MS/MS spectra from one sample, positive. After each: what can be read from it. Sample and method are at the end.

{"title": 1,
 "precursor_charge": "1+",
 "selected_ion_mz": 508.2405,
 "ms2": [[60.045, 100, "C2H6NO+"], [309.156, 61], [86.097, 28, "C5H12N+"], [292.131, 21, "C14H18N3O4+"], [327.168, 18, "C14H23N4O5+ loss of C9H11NO3"], [403.201, 17], [281.162, 15, "C13H21N4O3+"], [212.140, 12, "C10H18N3O2+"], [131.082, 11, "C5H11N2O2+"], [136.076, 11, "C8H10NO+"], [70.066, 11, "C4H8N+"], [240.136, 11, "C11H18N3O3+"], [150.092, 10, "C9H12NO+"], [171.151, 8]]}
-> Ion formula probably C23H34N5O8+. RT 375 s.

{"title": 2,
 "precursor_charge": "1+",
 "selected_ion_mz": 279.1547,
 "ms2": [[131.034, 100, "C5H7O4+ loss of C6H16N2O2"], [103.051, 67, "C3H7N2O2+ loss of C8H16O4"], [159.113, 40, "C7H15N2O2+ loss of C4H8O4"], [75.056, 20, "C2H7N2O+"], [103.040, 13, "C4H7O3+ loss of C7H16N2O3"], [75.045, 4], [61.029, 3], [58.030, 3], [86.097, 2], [177.018, 2], [57.071, 2]]}
-> Ion formula probably C11H23N2O6+. RT 375 s.

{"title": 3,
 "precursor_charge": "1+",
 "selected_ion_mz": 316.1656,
 "ms2": [[316.166, 100, "C17H22N3O3+ (precursor)"], [114.092, 79, "C6H12NO+"], [185.071, 51, "C11H9N2O+ loss of C6H13NO2"], [203.082, 32, "C11H11N2O2+ loss of C6H11NO"], [86.097, 13, "C5H12N+"], [72.082, 10, "C4H10N+"], [84.081, 9, "C5H10N+"], [58.066, 8, "C3H8N+"], [70.066, 8, "C4H8N+"], [72.045, 4, "C3H6NO+"], [100.076, 3, "C5H10NO+"], [102.092, 3, "C5H12NO+"], [257.129, 3], [85.029, 3]]}
-> Likely formula C17H21N3O3 ([M+H]+, ion C17H22N3O3+). RT 377 s.

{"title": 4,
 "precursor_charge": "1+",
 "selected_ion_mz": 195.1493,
 "ms2": [[195.150, 100, "C11H19N2O+ (precursor)"], [163.123, 37, "C10H15N2+ loss of CH4O"], [70.066, 23, "C4H8N+ loss of C7H11NO"], [86.097, 6, "C5H12N+ loss of C6H7NO"], [98.024, 5], [167.081, 5], [135.092, 5, "C8H11N2+ loss of C3H8O"], [152.094, 4, "C8H12N2O+•"], [84.081, 4, "C5H10N+ loss of C6H9NO"], [139.123, 4, "C8H15N2+ loss of C3H4O"], [178.123, 3, "C11H16NO+ loss of NH3"], [177.102, 3], [166.124, 3, "C10H16NO+ loss of CH3N"], [137.071, 3, "C7H9N2O+ loss of C4H10"]]}
-> Ion formula probably C11H19N2O+. RT 377 s.

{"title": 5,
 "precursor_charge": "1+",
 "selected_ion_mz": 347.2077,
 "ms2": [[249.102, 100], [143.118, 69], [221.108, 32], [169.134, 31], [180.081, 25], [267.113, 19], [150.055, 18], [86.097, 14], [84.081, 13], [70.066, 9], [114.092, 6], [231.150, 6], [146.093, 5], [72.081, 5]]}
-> Low-mass fragments fit 150.055 C8H8NO2+, 146.093 C5H12N3O2+, 143.118 C7H15N2O+, 114.092 C6H12NO+, 86.097 C5H12N+, 84.081 C5H10N+, 72.081 C4H10N+, 70.066 C4H8N+. No confident formula. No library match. RT 378 s.

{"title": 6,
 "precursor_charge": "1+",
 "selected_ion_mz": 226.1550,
 "ms2": [[167.118, 100, "C9H15N2O+ loss of C2H5NO"], [184.145, 28, "C9H18N3O+ loss of C2H2O"], [226.155, 23, "C11H20N3O2+ (precursor)"], [125.071, 6, "C6H9N2O+ loss of C5H11NO"], [86.097, 4], [114.092, 3], [72.082, 3], [97.077, 3], [84.081, 2]]}
-> Likely formula C11H19N3O2 ([M+H]+, ion C11H20N3O2+). RT 378 s.

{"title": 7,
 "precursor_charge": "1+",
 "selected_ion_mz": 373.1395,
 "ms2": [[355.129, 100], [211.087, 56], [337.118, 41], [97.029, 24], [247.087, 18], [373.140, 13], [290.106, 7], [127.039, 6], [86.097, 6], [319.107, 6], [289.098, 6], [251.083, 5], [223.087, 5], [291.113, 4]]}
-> Likely formula C19H20N2O6 ([M+H]+, ion C19H21N2O6+). RT 379 s.

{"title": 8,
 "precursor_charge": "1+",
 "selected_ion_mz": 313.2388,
 "ms2": [[313.239, 100, "C19H29N4+ (precursor)"], [228.150, 95, "C14H18N3+ loss of C5H11N"], [86.097, 25, "C5H12N+"], [84.081, 7, "C5H10N+"], [281.056, 5], [70.066, 5, "C4H8N+"], [114.092, 4], [72.081, 4, "C4H10N+"], [295.110, 4], [98.097, 3], [171.149, 2], [124.076, 2], [309.025, 2], [267.043, 2]]}
-> Likely formula C19H28N4 ([M+H]+, ion C19H29N4+). RT 380 s.

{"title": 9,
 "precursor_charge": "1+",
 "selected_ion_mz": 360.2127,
 "ms2": [[86.097, 100, "C5H12N+"], [70.066, 66, "C4H8N+"], [217.134, 44, "C13H17N2O+ loss of C3H13NO5"], [247.129, 42, "C10H19N2O5+ loss of C6H11NO"], [201.123, 33, "C9H17N2O3+ loss of C7H13NO3"], [158.118, 14, "C8H16NO2+"], [116.071, 12, "C5H10NO2+"], [84.081, 11, "C5H10N+"], [229.118, 11, "C10H17N2O4+ loss of C6H13NO2"], [136.062, 11, "C4H10NO4+"], [132.102, 10, "C6H14NO2+"], [118.066, 8, "C8H8N+"], [102.092, 8, "C5H12NO+"], [263.139, 6]]}
-> [M+H]+ of C16H29N3O6; a weak lead is Leu-Asp-Ile, CCC(C)C(NC(=O)C(CC(=O)O)NC(=O)C(N)CC(C)C)C(=O)O or something close to it. RT 381 s.
Structure candidates for C16H29N3O6 [M+H]+, most likely first: Ile-Asp-Ile, CCC(C)C(N)C(=O)NC(CC(=O)O)C(=O)NC(C(=O)O)C(C)CC 0.11 | Leu-Asp-Leu, CC(C)CC(N)C(=O)NC(CC(=O)O)C(=O)NC(CC(C)C)C(=O)O 0.08 | Leu-Asp-Ile, CCC(C)C(NC(=O)C(CC(=O)O)NC(=O)C(N)CC(C)C)C(=O)O 0.07 | Ile-Asp-Leu, CCC(C)C(N)C(=O)NC(CC(=O)O)C(=O)NC(CC(C)C)C(=O)O 0.06 | not listed 0.68

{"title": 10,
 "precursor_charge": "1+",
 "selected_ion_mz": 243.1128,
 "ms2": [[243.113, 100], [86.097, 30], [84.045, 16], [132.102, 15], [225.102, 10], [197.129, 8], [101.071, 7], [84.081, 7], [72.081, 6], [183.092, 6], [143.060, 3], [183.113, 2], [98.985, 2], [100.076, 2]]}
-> Composition C14H15N2O2+; not identified further. RT 381 s.

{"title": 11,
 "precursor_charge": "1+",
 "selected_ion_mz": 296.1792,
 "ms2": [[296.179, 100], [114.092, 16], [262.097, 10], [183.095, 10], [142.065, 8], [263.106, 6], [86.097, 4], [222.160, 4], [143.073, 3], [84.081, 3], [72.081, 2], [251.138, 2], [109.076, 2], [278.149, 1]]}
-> Low-mass fragments fit 114.092 C6H12NO+, 109.076 C6H9N2+, 86.097 C5H12N+, 84.081 C5H10N+, 72.081 C4H10N+. Often a marker: 86.097 (leucine or isoleucine immonium), 84.081 (lysine or pipecolate immonium); isomers are possible. No confident formula. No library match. RT 382 s.

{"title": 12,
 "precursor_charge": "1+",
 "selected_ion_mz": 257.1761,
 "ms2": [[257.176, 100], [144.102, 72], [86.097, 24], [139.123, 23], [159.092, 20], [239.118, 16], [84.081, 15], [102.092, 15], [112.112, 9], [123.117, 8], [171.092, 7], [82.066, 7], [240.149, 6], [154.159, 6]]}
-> Low-mass fragments fit 171.092 C11H11N2+, 159.092 C10H11N2+, 139.123 C8H15N2+, 123.117 C9H15+, 86.097 C5H12N+, 84.081 C5H10N+, 82.066 C5H8N+. Often a marker: 159.092 (tryptophan immonium), 86.097 (leucine or isoleucine immonium), 84.081 (lysine or pipecolate immonium); isomers are possible. No confident formula. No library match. RT 382 s.

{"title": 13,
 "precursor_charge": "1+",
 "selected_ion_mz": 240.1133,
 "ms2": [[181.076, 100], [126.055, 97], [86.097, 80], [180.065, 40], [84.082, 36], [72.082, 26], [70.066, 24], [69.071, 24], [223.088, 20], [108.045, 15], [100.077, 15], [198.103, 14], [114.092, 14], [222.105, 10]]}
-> Ion formula probably C14H14N3O+. The call may need more than this one scan. RT 382 s.

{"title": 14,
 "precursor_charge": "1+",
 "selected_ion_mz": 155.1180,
 "ms2": [[155.118, 100, "C8H15N2O+ (precursor)"], [113.964, 44], [127.123, 38, "C7H15N2+ loss of CO"], [86.097, 19, "C5H12N+ loss of C3H3NO"], [72.938, 18], [98.097, 11, "C6H12N+ loss of C2H3NO"], [99.056, 8, "C4H7N2O+ loss of C4H8"], [90.948, 7], [131.974, 5], [112.064, 4], [84.081, 3, "C5H10N+ loss of C3H5NO"], [69.071, 3, "C5H9+ loss of C3H6N2O"], [72.045, 3, "C3H6NO+ loss of C5H9N"], [96.081, 2, "C6H10N+ loss of C2H5NO"]]}
-> Likely formula C8H14N2O ([M+H]+, ion C8H15N2O+). RT 382 s.

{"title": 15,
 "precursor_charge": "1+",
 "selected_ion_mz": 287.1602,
 "ms2": [[99.081, 100, "C6H11O+ loss of C7H12N2O4"], [174.087, 70], [130.050, 60, "C5H8NO3+ loss of C8H15NO2"], [147.077, 44, "C5H11N2O3+ loss of C8H12O2"], [158.118, 39, "C8H16NO2+ loss of C5H7NO3"], [227.139, 32, "C11H19N2O3+ loss of C2H4O2"], [129.066, 30, "C5H9N2O2+ loss of C8H14O3"], [141.091, 27, "C8H13O2+ loss of C5H10N2O3"], [181.134, 19, "C10H17N2O+ loss of C3H6O4"], [81.070, 17, "C6H9+"], [95.086, 15, "C7H11+ loss of C6H12N2O5"], [128.082, 15], [156.077, 12], [123.081, 12, "C8H11O+ loss of C5H12N2O4"]]}
-> Likely formula C13H22N2O5 ([M+H]+, ion C13H23N2O5+). Likely class: Carboxylic acids and derivatives. RT 384 s.

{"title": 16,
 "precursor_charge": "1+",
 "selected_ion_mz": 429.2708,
 "ms2": [[130.123, 100, "C7H16NO+"], [215.139, 34, "C10H19N2O3+"], [70.066, 14, "C4H8N+"], [155.082, 11, "C7H11N2O2+"], [127.087, 9, "C6H11N2O+"], [272.160, 8], [187.144, 2], [140.107, 2]]}
-> Ion formula probably C20H37N4O6+. RT 385 s.

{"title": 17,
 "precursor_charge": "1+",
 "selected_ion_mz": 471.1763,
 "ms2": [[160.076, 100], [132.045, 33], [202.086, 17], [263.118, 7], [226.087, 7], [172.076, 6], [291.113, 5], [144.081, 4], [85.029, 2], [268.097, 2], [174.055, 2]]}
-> Low-mass fragments fit 172.076 C11H10NO+, 160.076 C10H10NO+, 132.045 C8H6NO+. No confident formula. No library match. RT 385 s.

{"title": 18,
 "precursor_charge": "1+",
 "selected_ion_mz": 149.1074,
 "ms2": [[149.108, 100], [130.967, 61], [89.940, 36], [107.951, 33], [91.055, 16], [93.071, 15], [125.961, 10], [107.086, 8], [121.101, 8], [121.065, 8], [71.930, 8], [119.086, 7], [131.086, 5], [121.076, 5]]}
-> Composition C9H13N2+; not identified further. Possibly formed in the source. RT 386 s.

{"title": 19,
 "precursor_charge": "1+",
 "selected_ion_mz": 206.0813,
 "ms2": [[118.065, 100, "C8H8N+ loss of C3H4O3"], [144.045, 32, "C9H6NO+ loss of C2H6O2"], [160.076, 16, "C10H10NO+ loss of CH2O2"], [188.071, 12, "C11H10NO2+ loss of H2O"], [158.060, 10, "C10H8NO+ loss of CH4O2"], [206.082, 10, "C11H12NO3+ (precursor)"], [61.029, 8, "C2H5O2+ loss of C9H7NO"], [146.060, 5, "C9H8NO+ loss of C2H4O2"], [132.081, 3]]}
-> [M+H]+ of C11H11NO3; best candidate, uncertain: 1-(3-indolyl)-2R,3-dihydroxypropan-1-one, O=C(c1c[nH]c2ccccc12)C(O)CO. Likely class: Indoles and derivatives. RT 386 s.
Structure candidates for C11H11NO3 [M+H]+, most likely first: 1-(3-indolyl)-2R,3-dihydroxypropan-1-one, O=C(c1c[nH]c2ccccc12)C(O)CO 0.70 | not listed 0.30

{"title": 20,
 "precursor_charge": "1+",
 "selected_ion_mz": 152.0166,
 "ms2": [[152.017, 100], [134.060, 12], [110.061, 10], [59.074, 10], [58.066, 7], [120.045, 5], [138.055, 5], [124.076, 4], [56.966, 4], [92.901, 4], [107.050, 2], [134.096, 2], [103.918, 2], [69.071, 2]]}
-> No confident formula. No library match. RT 386 s.

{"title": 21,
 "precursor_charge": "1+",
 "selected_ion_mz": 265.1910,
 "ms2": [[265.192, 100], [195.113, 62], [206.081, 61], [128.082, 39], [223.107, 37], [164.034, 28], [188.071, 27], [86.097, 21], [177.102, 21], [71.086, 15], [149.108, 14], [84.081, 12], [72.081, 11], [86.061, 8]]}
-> Ion formula probably C15H25N2O2+. RT 387 s.

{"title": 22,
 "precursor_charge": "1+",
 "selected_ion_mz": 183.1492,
 "ms2": [[138.128, 100, "C9H16N+ loss of CH3NO"], [183.149, 84, "C10H19N2O+ (precursor)"], [70.066, 76, "C4H8N+ loss of C6H11NO"], [155.154, 60, "C9H19N2+ loss of CO"], [86.097, 13, "C5H12N+ loss of C5H7NO"], [113.964, 8], [84.081, 4], [127.087, 3], [72.081, 3], [72.938, 3], [126.128, 3], [71.086, 3], [155.118, 3], [86.061, 2]]}
-> Likely formula C10H18N2O ([M+H]+, ion C10H19N2O+). Likely class: Carboxylic acids and derivatives. RT 388 s.

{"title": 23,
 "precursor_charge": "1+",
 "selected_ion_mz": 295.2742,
 "ms2": [[295.275, 100, "C18H35N2O+ (precursor)"], [84.960, 87], [86.097, 72, "C5H12N+"], [192.175, 49, "C13H22N+ loss of C5H13NO"], [136.076, 33, "C8H10NO+ loss of C10H25N"], [285.113, 22], [267.100, 15], [210.185, 14, "C13H24NO+ loss of C5H11N"], [135.117, 11, "C10H15+ loss of C8H20N2O"], [223.106, 8], [84.081, 7, "C5H10N+"], [102.971, 7], [175.148, 6], [96.081, 6, "C6H10N+ loss of C12H25NO"]]}
-> Ion formula probably C18H35N2O+. This scan alone may not settle the call. RT 389 s.

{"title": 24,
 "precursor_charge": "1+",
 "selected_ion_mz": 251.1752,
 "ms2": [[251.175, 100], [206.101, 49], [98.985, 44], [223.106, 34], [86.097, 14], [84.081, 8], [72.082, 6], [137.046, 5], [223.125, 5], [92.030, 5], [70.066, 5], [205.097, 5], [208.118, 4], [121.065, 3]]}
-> Ion formula probably C14H23N2O2+. RT 389 s.

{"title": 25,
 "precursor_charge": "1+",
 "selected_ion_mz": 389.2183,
 "ms2": [[173.107, 100, "C11H13N2+"], [155.118, 48, "C8H15N2O+"], [170.060, 16, "C11H8NO+"], [130.066, 8, "C9H8N+"], [132.081, 7, "C9H10N+"], [389.223, 7, "C20H29N4O4+ (precursor)"], [86.097, 6, "C5H12N+"], [84.082, 4, "C5H10N+"], [209.105, 4], [183.113, 4], [100.076, 4], [286.192, 3], [99.056, 2], [199.109, 2]]}
-> Ion formula probably C20H29N4O4+. RT 390 s.

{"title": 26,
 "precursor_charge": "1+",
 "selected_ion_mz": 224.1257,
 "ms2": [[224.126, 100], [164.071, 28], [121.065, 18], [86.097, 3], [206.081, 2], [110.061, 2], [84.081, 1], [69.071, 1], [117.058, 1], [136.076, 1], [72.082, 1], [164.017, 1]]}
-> Composition C10H19NNaO3+; not identified further. Another ion of the same compound would help confirm this. RT 391 s.

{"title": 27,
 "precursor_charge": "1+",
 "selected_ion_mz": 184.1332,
 "ms2": [[184.134, 100, "C10H18NO2+ (precursor)"], [99.081, 50, "C6H11O+ loss of C4H7NO"], [86.061, 40, "C4H8NO+ loss of C6H10O"], [156.081, 38], [81.070, 20, "C6H9+ loss of C4H9NO2"], [86.097, 15, "C5H12N+ loss of C5H6O2"], [156.158, 9], [70.066, 9, "C4H8N+ loss of C6H10O2"], [129.070, 8], [139.131, 8], [84.081, 4, "C5H10N+ loss of C5H8O2"], [62.061, 4, "C2H8NO+ loss of C8H10O"], [166.050, 4], [69.071, 3, "C5H9+ loss of C5H9NO2"]]}
-> Likely formula C10H17NO2 ([M+H]+, ion C10H18NO2+). RT 392 s.

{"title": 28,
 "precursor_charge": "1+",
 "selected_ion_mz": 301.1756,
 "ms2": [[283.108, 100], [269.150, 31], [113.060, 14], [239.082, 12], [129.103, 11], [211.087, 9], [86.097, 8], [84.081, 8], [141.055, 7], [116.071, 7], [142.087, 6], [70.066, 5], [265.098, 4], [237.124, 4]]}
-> Ion formula probably C14H25N2O5+. Another ion of the same compound would help confirm this. Some main peaks are unassigned, so the spectrum may be mixed. RT 392 s.

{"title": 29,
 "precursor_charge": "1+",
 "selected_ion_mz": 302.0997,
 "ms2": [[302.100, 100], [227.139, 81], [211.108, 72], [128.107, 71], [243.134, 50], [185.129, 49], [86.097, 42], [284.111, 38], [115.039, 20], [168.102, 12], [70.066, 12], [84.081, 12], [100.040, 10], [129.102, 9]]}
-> Low-mass fragments fit 129.102 C6H13N2O+, 128.107 C7H14NO+, 115.039 C5H7O3+, 100.040 C4H6NO2+, 86.097 C5H12N+, 84.081 C5H10N+, 70.066 C4H8N+. Often a marker: 86.097 (leucine or isoleucine immonium), 70.066 (proline immonium); isomers are possible. No confident formula. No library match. RT 393 s.

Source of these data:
Source: Caenorhabditis elegans
MS platform: Q Exactive HF
Preparation in this study: Methanol extraction of lyophilized worm pellets or spent medium; Vanquish UHPLC, Hypersil GOLD C18, water-acetonitrile with 0.1% formic acid; Q Exactive HF, positive mode, MS2 acquisition.
Study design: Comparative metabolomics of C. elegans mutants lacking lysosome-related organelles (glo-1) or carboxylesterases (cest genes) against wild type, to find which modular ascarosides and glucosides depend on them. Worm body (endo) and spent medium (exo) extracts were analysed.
Sample metadata: genotype: glo-1 null mutant; method: MS2 acquisition: top5; material: spent medium (exo-metabolome)
Title: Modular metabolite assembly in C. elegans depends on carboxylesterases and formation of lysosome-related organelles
Tags: metabolomics, C. elegans, carboxylesterase, biosynthesis, Lysosome related organelles, Gut granules
Repository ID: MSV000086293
